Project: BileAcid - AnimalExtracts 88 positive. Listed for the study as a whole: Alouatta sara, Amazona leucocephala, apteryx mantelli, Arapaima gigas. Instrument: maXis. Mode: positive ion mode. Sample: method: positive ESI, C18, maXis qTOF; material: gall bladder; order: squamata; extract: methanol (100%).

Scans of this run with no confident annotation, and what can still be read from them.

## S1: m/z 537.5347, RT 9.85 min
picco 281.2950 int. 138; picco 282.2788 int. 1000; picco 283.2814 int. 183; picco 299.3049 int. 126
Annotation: Tentatively N-[2-(hexadecanoylamino)ethyl]hexadecanamide, CCCCCCCCCCCCCCCC(=O)NCCNC(=O)CCCCCCCCCCCCCCC or a related isomer (C34H68N2O2, [M+H]+).
Candidates for C34H68N2O2 [M+H]+, with the chance of each: 52% N-[2-(hexadecanoylamino)ethyl]hexadecanamide, CCCCCCCCCCCCCCCC(=O)NCCNC(=O)CCCCCCCCCCCCCCC; 48% not listed
Peak formulas, by exact mass: m/z 299.3049 C18H39N2O+; m/z 282.2788 C18H36NO+; m/z 281.2950 C18H37N2+

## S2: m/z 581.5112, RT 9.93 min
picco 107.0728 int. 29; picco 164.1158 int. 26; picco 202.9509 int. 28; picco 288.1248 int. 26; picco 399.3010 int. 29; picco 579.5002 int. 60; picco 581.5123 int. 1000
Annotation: Tentative composition C34H70NaO5+. This ion alone may not settle the call.

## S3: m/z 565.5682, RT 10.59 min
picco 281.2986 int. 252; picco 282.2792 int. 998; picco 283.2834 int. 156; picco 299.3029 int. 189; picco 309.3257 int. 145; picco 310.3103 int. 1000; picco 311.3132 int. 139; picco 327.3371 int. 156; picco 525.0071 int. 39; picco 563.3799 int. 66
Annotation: Tentative composition C36H73N2O2+. The call may need more than this one scan.
Candidates for C36H72N2O2 [M+H]+, with the chance of each: 10% N-[2-(hexadecanoylamino)ethyl]octadecanamide, CCCCCCCCCCCCCCCCCC(=O)NCCNC(=O)CCCCCCCCCCCCCCC; 4% CCCCCCCCCCCCCCCC(=O)NCCN(CC)C(=O)CCCCCCCCCCCCCCC (in silico); 86% not listed
Peak formulas, by exact mass: m/z 327.3371 C20H43N2O+; m/z 310.3103 C20H40NO+; m/z 309.3257 C20H41N2+; m/z 282.2792 C18H36NO+

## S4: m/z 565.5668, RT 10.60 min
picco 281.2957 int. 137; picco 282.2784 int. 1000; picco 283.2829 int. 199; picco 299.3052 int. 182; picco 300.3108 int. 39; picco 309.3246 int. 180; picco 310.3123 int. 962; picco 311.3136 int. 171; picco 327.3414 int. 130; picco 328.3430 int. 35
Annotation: Tentative composition C36H73N2O2+. The call may need more than this one scan.

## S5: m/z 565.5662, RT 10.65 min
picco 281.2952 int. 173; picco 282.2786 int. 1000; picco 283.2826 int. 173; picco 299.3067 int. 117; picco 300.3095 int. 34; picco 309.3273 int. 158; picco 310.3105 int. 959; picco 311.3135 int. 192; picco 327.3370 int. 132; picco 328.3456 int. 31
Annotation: Likely N-[2-(hexadecanoylamino)ethyl]octadecanamide, CCCCCCCCCCCCCCCCCC(=O)NCCNC(=O)CCCCCCCCCCCCCCC or a close isomer (C36H72N2O2, [M+H]+). Likely class: Fatty Acyls.
Candidates for C36H72N2O2 [M+H]+, with the chance of each: 73% N-[2-(hexadecanoylamino)ethyl]octadecanamide, CCCCCCCCCCCCCCCCCC(=O)NCCNC(=O)CCCCCCCCCCCCCCC; 27% not listed
Peak formulas, by exact mass: m/z 327.3370 C20H43N2O+; m/z 310.3105 C20H40NO+; m/z 309.3273 C20H41N2+; m/z 282.2786 C18H36NO+; m/z 281.2952 C18H37N2+

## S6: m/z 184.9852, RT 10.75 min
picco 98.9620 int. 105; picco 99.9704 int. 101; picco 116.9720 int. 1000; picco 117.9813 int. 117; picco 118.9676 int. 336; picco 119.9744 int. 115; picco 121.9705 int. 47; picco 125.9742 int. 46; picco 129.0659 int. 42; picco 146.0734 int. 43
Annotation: Likely inorganic or metal-containing ion.

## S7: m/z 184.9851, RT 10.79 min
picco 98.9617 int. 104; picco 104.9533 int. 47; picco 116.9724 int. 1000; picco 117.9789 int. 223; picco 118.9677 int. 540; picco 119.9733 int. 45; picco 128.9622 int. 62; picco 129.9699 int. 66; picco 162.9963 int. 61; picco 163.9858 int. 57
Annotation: Likely inorganic or metal-containing ion.

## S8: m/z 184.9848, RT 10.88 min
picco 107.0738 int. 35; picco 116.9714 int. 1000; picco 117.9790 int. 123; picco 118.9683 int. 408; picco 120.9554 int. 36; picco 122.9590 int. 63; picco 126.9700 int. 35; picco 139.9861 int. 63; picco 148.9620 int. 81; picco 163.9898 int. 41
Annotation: Likely inorganic or metal-containing ion.
